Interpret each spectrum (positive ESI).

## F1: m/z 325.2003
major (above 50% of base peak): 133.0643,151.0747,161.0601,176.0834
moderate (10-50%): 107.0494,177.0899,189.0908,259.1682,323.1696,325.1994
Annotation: Ion formula probably C18H29O5+. It comes off at 5.8 min.
Peak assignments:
- 107.0494 = C7H7O+
- 133.0643 = C9H9O+ loss of C9H20O4
- 151.0747 = C9H11O2+ loss of C9H18O3
- 161.0601 = C10H9O2+ loss of C8H20O3
- 177.0899 = C11H13O2+ loss of C7H16O3
- 259.1682 = C17H23O2+ loss of CH6O3
- 325.1994 = C18H29O5+ precursor

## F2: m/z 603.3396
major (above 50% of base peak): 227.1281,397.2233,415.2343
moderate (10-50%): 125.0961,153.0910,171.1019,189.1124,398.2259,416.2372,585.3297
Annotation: Ion formula probably C30H51O12+. It comes off at 5.8 min.
Peak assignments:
- 125.0961 = C8H13O+
- 153.0910 = C9H13O2+
- 171.1019 = C9H15O3+
- 189.1124 = C9H17O4+
- 227.1281 = C12H19O4+
- 397.2233 = C21H33O7+
- 415.2343 = C21H35O8+ loss of C9H16O4
- 585.3297 = C30H49O11+ loss of H2O

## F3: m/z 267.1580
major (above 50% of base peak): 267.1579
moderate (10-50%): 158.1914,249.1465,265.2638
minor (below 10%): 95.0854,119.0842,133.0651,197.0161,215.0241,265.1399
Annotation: Ion formula probably C15H23O4+. It comes off at 6.2 min.
Peak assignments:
- 95.0854 = C7H11+ loss of C8H12O4
- 119.0842 = C9H11+ loss of C6H12O4
- 133.0651 = C9H9O+ loss of C6H14O3
- 249.1465 = C15H21O3+ loss of H2O
- 267.1579 = C15H23O4+ precursor
Structure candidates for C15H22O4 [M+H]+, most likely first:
- CC1=COC2OC3(C)CCC4C(C)CCC1C24OO3, p=0.14
- none of these, p=0.86

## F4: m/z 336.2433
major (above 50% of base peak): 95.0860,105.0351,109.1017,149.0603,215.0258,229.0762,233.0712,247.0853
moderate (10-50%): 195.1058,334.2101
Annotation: Likely calcium adduct ion: CaC15H38NO4+. It comes off at 6.2 min.

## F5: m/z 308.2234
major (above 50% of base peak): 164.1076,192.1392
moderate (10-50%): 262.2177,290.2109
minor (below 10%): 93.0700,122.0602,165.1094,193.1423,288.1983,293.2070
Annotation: Likely formula C18H29NO3 ([M+H]+, ion C18H30NO3+). A better scan would help confirm this. It comes off at 6.3 min.
Peak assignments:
- 93.0700 = C7H9+
- 122.0602 = C7H8NO+ loss of C11H22O2
- 164.1076 = C10H14NO+ loss of C8H16O2
- 192.1392 = C12H18NO+ loss of C6H12O2
- 262.2177 = C17H28NO+ loss of CH2O2
- 290.2109 = C18H28NO2+ loss of H2O
Structure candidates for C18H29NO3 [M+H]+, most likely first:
- CCCCCc1ccc(C(=O)CCCCCCCC(=O)O)[nH]1 (in silico), p=0.12
- none of these, p=0.88

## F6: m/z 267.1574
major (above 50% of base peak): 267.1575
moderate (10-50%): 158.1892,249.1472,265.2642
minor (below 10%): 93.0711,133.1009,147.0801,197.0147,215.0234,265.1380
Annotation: Ion formula probably C15H23O4+. It comes off at 6.2 min.
Peak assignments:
- 93.0711 = C7H9+ loss of C8H14O4
- 133.1009 = C10H13+ loss of C5H10O4
- 147.0801 = C10H11O+ loss of C5H12O3
- 249.1472 = C15H21O3+ loss of H2O
- 267.1575 = C15H23O4+ precursor
Structure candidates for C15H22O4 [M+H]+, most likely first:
- CC1=COC2OC3(C)CCC4C(C)CCC1C24OO3, p=0.13
- none of these, p=0.87

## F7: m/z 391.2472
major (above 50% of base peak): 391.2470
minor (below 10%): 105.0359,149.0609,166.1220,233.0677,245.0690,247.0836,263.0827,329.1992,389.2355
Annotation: Ion formula C21H36NaO5+; adduct and structure open. Another ion of the same compound would help confirm this. It comes off at 6.3 min.

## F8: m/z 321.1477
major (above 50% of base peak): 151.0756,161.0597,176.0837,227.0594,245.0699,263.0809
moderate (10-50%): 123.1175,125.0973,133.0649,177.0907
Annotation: Likely calcium adduct ion: CaC12H27NO6+. It comes off at 5.8 min.

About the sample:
Organism or sample type: Homo sapiens
Instrument: impact
Method: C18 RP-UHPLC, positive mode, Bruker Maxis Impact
Material: Stool
Study: SEED - Disease-associated microbial species, for disease diagnosis and preventionof Type I diabetes
